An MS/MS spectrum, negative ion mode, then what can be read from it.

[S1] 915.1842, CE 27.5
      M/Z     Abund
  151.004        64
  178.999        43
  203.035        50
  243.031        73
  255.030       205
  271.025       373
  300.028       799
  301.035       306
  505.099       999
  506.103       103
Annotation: Ion formula probably C41H39O24-.
Peak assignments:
- m/z 203.035 C11H7O4-
- m/z 243.031 C13H7O5-
- m/z 300.028 C15H8O7-•
- m/z 505.099 C23H21O13-

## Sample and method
Source given for the study: Ficus carica
Instrument: Q Exactive
Data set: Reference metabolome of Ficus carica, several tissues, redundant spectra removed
